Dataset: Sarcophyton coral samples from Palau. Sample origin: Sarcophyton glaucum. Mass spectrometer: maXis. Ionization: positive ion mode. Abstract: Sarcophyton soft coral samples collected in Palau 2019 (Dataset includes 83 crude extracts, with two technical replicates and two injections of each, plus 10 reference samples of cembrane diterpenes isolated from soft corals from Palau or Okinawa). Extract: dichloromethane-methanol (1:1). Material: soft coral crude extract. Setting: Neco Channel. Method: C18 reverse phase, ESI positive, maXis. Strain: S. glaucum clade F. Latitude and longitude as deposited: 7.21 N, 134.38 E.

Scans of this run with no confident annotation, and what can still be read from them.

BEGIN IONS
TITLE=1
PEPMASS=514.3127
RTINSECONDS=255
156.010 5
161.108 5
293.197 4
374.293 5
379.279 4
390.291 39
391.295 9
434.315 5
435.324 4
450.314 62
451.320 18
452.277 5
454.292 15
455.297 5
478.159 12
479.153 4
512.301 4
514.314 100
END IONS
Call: Neutral losses: C2H4O2 to 454.292. Low-mass fragments fit 161.108 C10H13N2+.

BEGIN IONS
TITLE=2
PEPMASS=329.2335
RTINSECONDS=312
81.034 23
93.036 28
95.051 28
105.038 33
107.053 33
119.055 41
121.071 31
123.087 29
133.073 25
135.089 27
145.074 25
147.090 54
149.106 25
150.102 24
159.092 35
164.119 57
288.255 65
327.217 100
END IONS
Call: Low-mass fragments fit 159.092 C10H11N2+, 150.102 C8H12N3+, 81.034 C5H5O+.

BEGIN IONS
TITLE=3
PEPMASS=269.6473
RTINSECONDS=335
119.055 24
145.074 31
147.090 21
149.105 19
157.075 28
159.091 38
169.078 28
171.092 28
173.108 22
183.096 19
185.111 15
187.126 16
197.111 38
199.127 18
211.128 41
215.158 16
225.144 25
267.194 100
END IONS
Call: Unknown.

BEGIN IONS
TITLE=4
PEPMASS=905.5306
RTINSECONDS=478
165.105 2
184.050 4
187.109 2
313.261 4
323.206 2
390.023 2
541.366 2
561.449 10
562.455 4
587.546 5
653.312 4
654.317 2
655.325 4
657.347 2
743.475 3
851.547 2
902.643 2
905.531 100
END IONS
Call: Neutral losses: C6H10O5 to 743.475.

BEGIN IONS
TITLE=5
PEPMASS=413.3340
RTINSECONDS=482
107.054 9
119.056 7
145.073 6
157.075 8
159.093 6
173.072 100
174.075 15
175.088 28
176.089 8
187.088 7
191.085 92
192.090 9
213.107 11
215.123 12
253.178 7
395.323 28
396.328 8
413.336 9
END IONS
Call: Neutral losses: H2O to 395.323.

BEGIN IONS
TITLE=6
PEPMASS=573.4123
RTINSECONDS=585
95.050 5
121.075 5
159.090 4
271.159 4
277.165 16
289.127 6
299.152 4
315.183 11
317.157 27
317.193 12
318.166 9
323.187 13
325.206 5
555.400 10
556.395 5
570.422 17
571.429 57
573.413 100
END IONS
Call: Neutral losses: H2O to 555.400. Low-mass fragments fit 121.075 C7H9N2+.

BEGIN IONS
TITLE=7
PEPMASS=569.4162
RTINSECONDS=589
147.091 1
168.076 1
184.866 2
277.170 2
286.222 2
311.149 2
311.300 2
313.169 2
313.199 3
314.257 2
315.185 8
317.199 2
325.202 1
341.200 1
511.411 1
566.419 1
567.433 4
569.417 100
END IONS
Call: Low-mass fragments fit 147.091 C9H11N2+.

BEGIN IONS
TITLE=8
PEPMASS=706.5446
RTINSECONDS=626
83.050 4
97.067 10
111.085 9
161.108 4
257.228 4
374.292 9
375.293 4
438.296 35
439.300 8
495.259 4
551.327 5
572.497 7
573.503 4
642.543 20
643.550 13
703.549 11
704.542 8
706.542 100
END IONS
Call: Low-mass fragments fit 161.108 C10H13N2+, 83.050 C5H7O+.

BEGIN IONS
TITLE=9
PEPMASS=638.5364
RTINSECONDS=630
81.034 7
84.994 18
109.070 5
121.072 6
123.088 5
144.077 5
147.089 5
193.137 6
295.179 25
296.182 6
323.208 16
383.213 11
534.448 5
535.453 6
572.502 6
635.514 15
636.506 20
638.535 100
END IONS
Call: Best ion formula, uncertain: C38H72NO6+. This ion alone may not settle the call.
